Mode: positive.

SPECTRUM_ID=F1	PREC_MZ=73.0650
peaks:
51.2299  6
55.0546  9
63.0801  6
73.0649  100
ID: The ion is C4H9O+. May be an in-source fragment. RT = 19.7 min CE 40.

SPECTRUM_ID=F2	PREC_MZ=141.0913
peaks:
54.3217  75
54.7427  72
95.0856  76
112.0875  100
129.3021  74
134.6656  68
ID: The ion is C8H13O2+. The spectrum may be mixed. RT = 19.8 min CE 40.

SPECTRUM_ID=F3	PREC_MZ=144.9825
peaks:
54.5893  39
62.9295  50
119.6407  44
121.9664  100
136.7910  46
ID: Likely inorganic or metal-containing ion. (p = 0.80). RT = 19.8 min CE 40.

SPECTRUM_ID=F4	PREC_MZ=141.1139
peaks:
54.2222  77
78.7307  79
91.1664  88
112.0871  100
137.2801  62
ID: The ion is C6H13N4+. A better scan would help confirm this. Some main peaks are unassigned, so the spectrum may be mixed. The spectrum may be mixed. RT = 19.8 min CE 40.

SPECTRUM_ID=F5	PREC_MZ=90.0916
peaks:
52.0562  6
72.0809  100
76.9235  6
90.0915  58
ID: C4H12NO+; most likely C4H11NO as [M+H]+. No structure assigned. (p = 0.86). RT = 19.8 min CE 40.
Chance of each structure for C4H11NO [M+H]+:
Dimethylethanolamine, CN(C)CCO, p=0.41
2-(ethylamino)ethanol, CCNCCO, p=0.11
propan-2-yloxymethanamine, CC(C)OCN, p=0.05
other, p=0.43
Fragment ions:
90.0915 = C4H12NO+ (precursor)
72.0809 = C4H10N+ (loss of H2O)

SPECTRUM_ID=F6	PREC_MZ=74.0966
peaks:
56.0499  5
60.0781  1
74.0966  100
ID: The ion is C4H12N+. A better scan would help confirm this. The spectrum may be mixed. RT = 19.8 min CE 40.

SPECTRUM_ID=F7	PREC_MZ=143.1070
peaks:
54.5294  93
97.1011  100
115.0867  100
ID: The ion is C8H15O2+. RT = 19.8 min CE 40.

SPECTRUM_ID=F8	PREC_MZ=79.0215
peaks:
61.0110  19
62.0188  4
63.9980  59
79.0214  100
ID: Likely Dimethyl sulfoxide, C[S+](C)[O-] or a close isomer (C2H6OS, [M+H]+). (p = 0.87). RT = 19.9 min CE 40.
Chance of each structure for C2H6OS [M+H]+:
Dimethyl sulfoxide, C[S+](C)[O-], p=0.45
other, p=0.55
Fragment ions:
79.0214 = C2H7OS+ (precursor)
61.0110 = C2H5S+ (loss of H2O)

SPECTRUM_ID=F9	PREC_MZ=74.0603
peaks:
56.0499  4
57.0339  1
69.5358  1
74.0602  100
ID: C3H8NO+; most likely C3H7NO as [M+H]+. No structure assigned. (p = 0.97). RT = 19.9 min CE 40.
Chance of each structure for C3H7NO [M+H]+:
Aminoacetone, CC(=O)CN, p=0.25
Propanamide, CCC(N)=O, p=0.04
3-Aminopropanal, NCCC=O, p=0.03
other, p=0.68
Fragment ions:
74.0602 = C3H8NO+ (precursor)
57.0339 = C3H5O+ (loss of NH3)
56.0499 = C3H6N+ (loss of H2O)

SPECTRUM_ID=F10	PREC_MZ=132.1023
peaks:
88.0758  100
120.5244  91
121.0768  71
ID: The ion is C6H14NO2+. Another ion of the same compound would help confirm this. Some main peaks are unassigned, so the spectrum may be mixed. RT = 19.9 min CE 40.

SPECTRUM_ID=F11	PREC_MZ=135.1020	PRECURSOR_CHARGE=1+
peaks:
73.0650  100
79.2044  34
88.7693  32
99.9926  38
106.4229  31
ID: The ion is C6H15O3+. A better scan would help confirm this. Some main peaks are unassigned, so the spectrum may be mixed. RT = 19.9 min CE 40.

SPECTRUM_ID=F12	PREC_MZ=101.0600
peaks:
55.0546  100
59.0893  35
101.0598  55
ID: C5H9O2+; most likely C5H8O2 as [M+H]+. No structure assigned. Likely class: Lactones. A better scan would help confirm this. (p = 0.93). RT = 19.9 min CE 40.
Chance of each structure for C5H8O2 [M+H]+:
Gamma-Valerolactone, CC1CCC(=O)O1, p=0.24
4-ethyloxetan-2-one, CCC1CC(=O)O1, p=0.04
5-valerolactone, O=C1CCCCO1, p=0.04
pent-2-enoic acid, CCC=CC(=O)O, p=0.04
other, p=0.64
Fragment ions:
101.0598 = C5H9O2+ (precursor)
55.0546 = C4H7+ (loss of CH2O2)

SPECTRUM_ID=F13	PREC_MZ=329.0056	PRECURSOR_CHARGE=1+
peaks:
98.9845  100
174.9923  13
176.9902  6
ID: Best ion formula, uncertain: C9H19Cl3O4P+. The selected precursor is its M+2 isotope peak. (p = 0.86). RT = 19.9 min CE 40.

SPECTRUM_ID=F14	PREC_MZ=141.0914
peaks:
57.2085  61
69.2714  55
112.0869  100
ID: The ion is C8H13O2+. A better scan would help confirm this. The spectrum may be mixed. RT = 19.9 min CE 40.

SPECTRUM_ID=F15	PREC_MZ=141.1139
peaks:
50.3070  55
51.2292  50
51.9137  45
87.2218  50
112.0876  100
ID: The ion is C6H13N4+. A better scan would help confirm this. Some main peaks are unassigned, so the spectrum may be mixed. The spectrum may be mixed. RT = 20.0 min CE 40.

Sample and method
MS platform: Thermo Q Exactive HF-X Orbitrap
Preparation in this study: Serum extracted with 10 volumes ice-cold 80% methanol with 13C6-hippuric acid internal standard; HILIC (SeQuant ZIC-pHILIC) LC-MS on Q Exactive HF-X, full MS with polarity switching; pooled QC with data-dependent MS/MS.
Sample metadata: run type: pooled QC; method: positive ion data-dependent MS/MS; chromatography: HILIC; SeQuant ZIC- pHILIC (150 x 2.1mm,5um); material: Blood (serum)
Title: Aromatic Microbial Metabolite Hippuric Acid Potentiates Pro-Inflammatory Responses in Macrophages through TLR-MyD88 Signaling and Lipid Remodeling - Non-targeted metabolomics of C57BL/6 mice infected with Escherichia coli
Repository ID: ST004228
